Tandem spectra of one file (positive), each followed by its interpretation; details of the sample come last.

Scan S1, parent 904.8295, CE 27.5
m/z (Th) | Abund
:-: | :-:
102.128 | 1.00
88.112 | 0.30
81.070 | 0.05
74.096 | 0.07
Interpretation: Best ion formula, uncertain: C57H110NO6+. Estimated probability 0.86. The spectrum may be mixed. Eluted at 1448 s.
Peak assignments: m/z 81.070 C6H9+

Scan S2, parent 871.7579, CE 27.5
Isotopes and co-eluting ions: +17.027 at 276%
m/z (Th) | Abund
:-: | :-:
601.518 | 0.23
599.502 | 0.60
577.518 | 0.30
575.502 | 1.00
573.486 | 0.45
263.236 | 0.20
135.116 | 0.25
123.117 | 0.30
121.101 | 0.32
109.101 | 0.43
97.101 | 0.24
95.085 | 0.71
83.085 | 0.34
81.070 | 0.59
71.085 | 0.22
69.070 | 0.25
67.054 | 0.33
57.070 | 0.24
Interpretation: Best ion formula, uncertain: C55H100NO6+. Eluted at 1448 s.

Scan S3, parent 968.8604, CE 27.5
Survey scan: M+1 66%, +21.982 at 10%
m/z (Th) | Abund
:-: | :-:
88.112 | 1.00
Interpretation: Best ion formula, uncertain: C62H114NO6+. Estimated probability 0.81. Eluted at 1449 s.

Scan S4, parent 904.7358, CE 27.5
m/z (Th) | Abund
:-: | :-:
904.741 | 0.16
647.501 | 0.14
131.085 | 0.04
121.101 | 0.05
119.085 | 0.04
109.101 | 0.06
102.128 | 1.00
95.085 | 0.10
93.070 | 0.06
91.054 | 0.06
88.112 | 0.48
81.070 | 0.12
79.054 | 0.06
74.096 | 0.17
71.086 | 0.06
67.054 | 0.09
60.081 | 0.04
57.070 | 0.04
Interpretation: Best ion formula, uncertain: C58H98NO6+. Estimated probability 0.51. The spectrum may be mixed. Eluted at 1450 s.
Peak assignments: m/z 904.741 C58H98NO6+ (precursor); m/z 647.501 C43H67O4+; m/z 131.085 C10H11+; m/z 121.101 C9H13+; m/z 119.085 C9H11+; m/z 109.101 C8H13+; m/z 95.085 C7H11+; m/z 93.070 C7H9+; m/z 91.054 C7H7+; m/z 81.070 C6H9+; m/z 79.054 C6H7+; m/z 71.086 C5H11+; m/z 67.054 C5H7+; m/z 57.070 C4H9+

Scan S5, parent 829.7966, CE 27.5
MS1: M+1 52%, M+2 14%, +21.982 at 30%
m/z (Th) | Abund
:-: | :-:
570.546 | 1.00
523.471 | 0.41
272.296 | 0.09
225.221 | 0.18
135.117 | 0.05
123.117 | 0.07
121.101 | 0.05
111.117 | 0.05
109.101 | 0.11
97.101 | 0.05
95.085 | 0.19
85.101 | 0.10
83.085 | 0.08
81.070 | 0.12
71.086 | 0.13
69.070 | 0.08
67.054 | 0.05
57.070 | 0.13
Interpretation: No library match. Formula: undetermined. Small ions: 123.117 C9H15+, 111.117 C8H15+, 109.101 C8H13+, 97.101 C7H13+, 95.085 C7H11+, 85.101 C6H13+, 83.085 C6H11+, 81.070 C6H9+, 71.086 C5H11+, 69.070 C5H9+, 67.054 C5H7+, 57.070 C4H9+. Eluted at 1451 s.

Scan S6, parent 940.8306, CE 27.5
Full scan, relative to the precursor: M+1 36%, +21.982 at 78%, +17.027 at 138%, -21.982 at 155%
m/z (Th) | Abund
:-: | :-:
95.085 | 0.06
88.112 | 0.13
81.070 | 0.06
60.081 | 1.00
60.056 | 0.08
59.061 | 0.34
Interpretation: Best ion formula, uncertain: C58H111NNaO6+. This ion alone may not settle the call. Estimated probability 0.82. Eluted at 1451 s.
Peak assignments: m/z 95.085 C7H11+; m/z 88.112 C5H14N+; m/z 81.070 C6H9+; m/z 60.081 C3H10N+

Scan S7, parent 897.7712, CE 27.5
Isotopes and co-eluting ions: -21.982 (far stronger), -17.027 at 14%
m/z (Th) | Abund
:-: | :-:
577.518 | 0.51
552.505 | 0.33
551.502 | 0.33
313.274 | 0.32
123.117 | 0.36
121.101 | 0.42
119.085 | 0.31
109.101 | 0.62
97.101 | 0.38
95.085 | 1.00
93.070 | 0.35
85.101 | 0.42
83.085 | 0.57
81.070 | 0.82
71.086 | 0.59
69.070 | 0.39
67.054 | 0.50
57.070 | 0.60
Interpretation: Best ion formula, uncertain: C57H102NO6+. Eluted at 1452 s.

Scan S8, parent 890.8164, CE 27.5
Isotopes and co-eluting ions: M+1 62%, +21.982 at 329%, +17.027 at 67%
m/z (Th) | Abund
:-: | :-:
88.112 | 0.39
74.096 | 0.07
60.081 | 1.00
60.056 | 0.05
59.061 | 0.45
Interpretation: Best ion formula, uncertain: C56H108NO6+. This scan alone may not settle the call. Estimated probability 0.82. Eluted at 1453 s.

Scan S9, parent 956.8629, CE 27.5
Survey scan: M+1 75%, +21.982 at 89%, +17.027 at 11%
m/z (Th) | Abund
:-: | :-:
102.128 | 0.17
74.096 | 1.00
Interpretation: Ion formula C61H114NO6+; adduct and structure open. Likely class: Glycerolipids. This scan alone may not settle the call. Estimated probability 0.93. Eluted at 1457 s.

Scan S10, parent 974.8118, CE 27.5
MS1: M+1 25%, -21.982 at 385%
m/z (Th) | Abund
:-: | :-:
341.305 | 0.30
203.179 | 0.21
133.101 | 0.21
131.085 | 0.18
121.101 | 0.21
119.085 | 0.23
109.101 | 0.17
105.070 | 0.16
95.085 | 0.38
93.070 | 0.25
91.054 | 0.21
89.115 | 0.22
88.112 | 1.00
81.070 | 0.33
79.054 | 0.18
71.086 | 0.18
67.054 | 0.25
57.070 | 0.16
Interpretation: Best ion formula, uncertain: C63H108NO6+. Estimated probability 0.70. Eluted at 1457 s.
Peak assignments: m/z 341.305 C21H41O3+; m/z 203.179 C15H23+; m/z 133.101 C10H13+; m/z 131.085 C10H11+; m/z 121.101 C9H13+; m/z 119.085 C9H11+; m/z 109.101 C8H13+; m/z 105.070 C8H9+; m/z 95.085 C7H11+; m/z 93.070 C7H9+; m/z 91.054 C7H7+; m/z 81.070 C6H9+; m/z 79.054 C6H7+; m/z 71.086 C5H11+; m/z 67.054 C5H7+; m/z 57.070 C4H9+

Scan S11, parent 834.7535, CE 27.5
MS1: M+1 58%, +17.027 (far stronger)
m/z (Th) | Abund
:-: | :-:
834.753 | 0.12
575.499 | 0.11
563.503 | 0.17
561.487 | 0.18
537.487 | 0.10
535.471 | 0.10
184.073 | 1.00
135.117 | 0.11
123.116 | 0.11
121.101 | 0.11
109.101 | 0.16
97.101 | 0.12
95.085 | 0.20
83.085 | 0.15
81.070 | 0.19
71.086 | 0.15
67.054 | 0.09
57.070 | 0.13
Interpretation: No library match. Formula: undetermined. Small ions: 135.117 C10H15+, 123.116 C9H15+, 121.101 C9H13+, 109.101 C8H13+, 97.101 C7H13+, 95.085 C7H11+, 83.085 C6H11+, 81.070 C6H9+, 71.086 C5H11+, 67.054 C5H7+, 57.070 C4H9+. Eluted at 1458 s.

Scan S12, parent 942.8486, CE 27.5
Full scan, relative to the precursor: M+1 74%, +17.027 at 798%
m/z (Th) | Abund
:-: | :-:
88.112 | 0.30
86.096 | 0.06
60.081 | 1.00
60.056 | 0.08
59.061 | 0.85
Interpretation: Best ion formula, uncertain: C60H112NO6+. This scan alone may not settle the call. Estimated probability 0.76. Eluted at 1459 s.

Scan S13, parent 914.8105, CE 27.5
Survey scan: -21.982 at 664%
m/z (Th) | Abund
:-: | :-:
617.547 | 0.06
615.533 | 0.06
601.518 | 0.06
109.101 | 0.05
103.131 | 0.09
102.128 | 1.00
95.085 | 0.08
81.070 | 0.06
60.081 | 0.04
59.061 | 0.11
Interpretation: Ion formula C58H108NO6+; adduct and structure open. Likely class: Glycerolipids. This scan alone may not settle the call. Estimated probability 0.96. Eluted at 1461 s.
Peak assignments: m/z 617.547 C40H73O4+; m/z 615.533 C40H71O4+; m/z 601.518 C39H69O4+; m/z 109.101 C8H13+; m/z 95.085 C7H11+; m/z 81.070 C6H9+

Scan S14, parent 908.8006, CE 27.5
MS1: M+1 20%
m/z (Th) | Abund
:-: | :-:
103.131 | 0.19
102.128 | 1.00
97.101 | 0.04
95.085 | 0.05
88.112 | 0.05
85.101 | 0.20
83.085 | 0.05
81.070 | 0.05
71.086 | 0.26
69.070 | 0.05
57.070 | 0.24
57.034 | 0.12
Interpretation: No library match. Formula: undetermined. Small ions: 102.128 C6H16N+, 85.101 C6H13+, 83.085 C6H11+, 81.070 C6H9+, 71.086 C5H11+, 69.070 C5H9+, 57.070 C4H9+, 57.034 C3H5O+. Eluted at 1464 s.

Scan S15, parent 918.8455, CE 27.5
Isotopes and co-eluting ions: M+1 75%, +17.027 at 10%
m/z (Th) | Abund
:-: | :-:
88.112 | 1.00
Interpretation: Best ion formula, uncertain: C58H112NO6+. Likely class: Glycerolipids. Estimated probability 0.89. Eluted at 1465 s.

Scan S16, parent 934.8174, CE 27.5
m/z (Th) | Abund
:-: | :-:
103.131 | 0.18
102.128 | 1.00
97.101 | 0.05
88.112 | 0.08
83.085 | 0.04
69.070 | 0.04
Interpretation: Best ion formula, uncertain: C61H108NO5+. Estimated probability 0.58. The spectrum may be mixed. Eluted at 1465 s.
Peak assignments: m/z 97.101 C7H13+; m/z 83.085 C6H11+; m/z 69.070 C5H9+

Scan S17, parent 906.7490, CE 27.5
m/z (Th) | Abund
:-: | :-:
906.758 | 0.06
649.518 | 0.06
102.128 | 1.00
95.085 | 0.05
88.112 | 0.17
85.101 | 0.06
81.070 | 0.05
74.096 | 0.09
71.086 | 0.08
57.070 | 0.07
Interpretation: Best ion formula, uncertain: C58H100NO6+. Estimated probability 0.89. The spectrum may be mixed. Eluted at 1466 s.
Peak assignments: m/z 906.758 C58H100NO6+ (precursor); m/z 649.518 C43H69O4+; m/z 95.085 C7H11+; m/z 85.101 C6H13+; m/z 81.070 C6H9+; m/z 71.086 C5H11+; m/z 57.070 C4H9+

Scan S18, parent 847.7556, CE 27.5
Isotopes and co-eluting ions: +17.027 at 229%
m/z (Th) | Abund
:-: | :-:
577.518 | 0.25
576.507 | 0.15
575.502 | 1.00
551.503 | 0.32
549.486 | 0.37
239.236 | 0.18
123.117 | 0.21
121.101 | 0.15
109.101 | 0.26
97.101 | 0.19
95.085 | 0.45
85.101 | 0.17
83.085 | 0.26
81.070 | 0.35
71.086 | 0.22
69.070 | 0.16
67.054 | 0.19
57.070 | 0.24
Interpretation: Best ion formula, uncertain: C53H100NO6+. Eluted at 1468 s.

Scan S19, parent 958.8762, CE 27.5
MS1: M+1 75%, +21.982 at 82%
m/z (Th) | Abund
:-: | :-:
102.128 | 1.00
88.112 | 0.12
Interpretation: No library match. Formula: undetermined. Small ions: 102.128 C6H16N+, 88.112 C5H14N+. Eluted at 1468 s.

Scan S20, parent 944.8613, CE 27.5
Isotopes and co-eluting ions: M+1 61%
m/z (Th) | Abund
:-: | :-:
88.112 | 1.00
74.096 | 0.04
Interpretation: Best ion formula, uncertain: C60H114NO6+. Estimated probability 0.82. Eluted at 1468 s.

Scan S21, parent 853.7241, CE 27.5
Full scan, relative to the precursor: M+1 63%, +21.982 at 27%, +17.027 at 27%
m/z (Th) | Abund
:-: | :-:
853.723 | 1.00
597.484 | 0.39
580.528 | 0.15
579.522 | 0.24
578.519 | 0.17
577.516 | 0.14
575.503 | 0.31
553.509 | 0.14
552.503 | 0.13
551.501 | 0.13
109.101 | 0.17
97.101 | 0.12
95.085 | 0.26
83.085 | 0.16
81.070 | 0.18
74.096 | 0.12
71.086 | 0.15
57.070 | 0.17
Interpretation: Ion C53H98NaO6+, likely [M+Na]+ of C53H98O6; structure open. Likely class: Glycerolipids. Estimated probability 0.84. Eluted at 1469 s.
Peak assignments: m/z 853.723 C53H98NaO6+ (precursor); m/z 597.484 C37H66NaO4+; m/z 575.503 C37H67O4+; m/z 109.101 C8H13+; m/z 97.101 C7H13+; m/z 95.085 C7H11+; m/z 83.085 C6H11+; m/z 81.070 C6H9+; m/z 71.086 C5H11+; m/z 57.070 C4H9+

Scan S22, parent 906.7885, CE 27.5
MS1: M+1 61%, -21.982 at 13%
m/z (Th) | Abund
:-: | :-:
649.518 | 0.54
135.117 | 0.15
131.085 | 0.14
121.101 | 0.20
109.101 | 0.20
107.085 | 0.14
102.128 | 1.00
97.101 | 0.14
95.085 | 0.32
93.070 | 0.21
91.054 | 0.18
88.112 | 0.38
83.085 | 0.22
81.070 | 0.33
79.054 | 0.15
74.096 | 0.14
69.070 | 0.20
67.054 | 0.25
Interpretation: Best ion formula, uncertain: C57H105NNaO5+. This ion alone may not settle the call. Estimated probability 0.85. Eluted at 1470 s.
Peak assignments: m/z 649.518 C41H70NaO4+; m/z 135.117 C10H15+; m/z 131.085 C10H11+; m/z 121.101 C9H13+; m/z 109.101 C8H13+; m/z 107.085 C8H11+; m/z 102.128 C6H16N+; m/z 97.101 C7H13+; m/z 95.085 C7H11+; m/z 93.070 C7H9+; m/z 91.054 C7H7+; m/z 88.112 C5H14N+; m/z 83.085 C6H11+; m/z 81.070 C6H9+; m/z 79.054 C6H7+; m/z 74.096 C4H12N+; m/z 69.070 C5H9+; m/z 67.054 C5H7+

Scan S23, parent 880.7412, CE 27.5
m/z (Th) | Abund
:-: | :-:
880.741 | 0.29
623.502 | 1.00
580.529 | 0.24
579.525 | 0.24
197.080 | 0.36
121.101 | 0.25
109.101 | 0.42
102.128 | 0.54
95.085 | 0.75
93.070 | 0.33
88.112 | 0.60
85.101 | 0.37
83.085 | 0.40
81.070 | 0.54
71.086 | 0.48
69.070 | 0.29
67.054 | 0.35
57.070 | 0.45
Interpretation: Best ion formula, uncertain: C55H100NaO6+. The spectrum may be mixed. Eluted at 1470 s.

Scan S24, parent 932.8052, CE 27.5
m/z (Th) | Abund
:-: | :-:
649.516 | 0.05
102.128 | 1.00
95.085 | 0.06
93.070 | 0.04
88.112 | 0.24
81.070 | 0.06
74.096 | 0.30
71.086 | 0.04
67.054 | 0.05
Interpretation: Best ion formula, uncertain: C61H106NO5+. Estimated probability 0.70. The spectrum may be mixed. Eluted at 1471 s.
Peak assignments: m/z 649.516 C43H69O4+; m/z 95.085 C7H11+; m/z 93.070 C7H9+; m/z 81.070 C6H9+; m/z 71.086 C5H11+; m/z 67.054 C5H7+

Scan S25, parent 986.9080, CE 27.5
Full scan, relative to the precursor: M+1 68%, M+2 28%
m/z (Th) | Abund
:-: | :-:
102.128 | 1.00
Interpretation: Best ion formula, uncertain: C63H120NO6+. Estimated probability 0.83. Eluted at 1471 s.

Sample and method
Acquired on: Thermo Q Exactive Orbitrap
Study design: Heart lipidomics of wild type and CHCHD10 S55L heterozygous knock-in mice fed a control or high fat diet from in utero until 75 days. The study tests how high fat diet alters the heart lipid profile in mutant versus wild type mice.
This injection: run type: pooled QC; method: positive mode; treatment: Control Diet; genotype: CHCHD10 S55L Het; chromatography: Reversed phase; Imtakt Cadenza CD-C18 (150 x 2.1mm, 3um)
Dataset: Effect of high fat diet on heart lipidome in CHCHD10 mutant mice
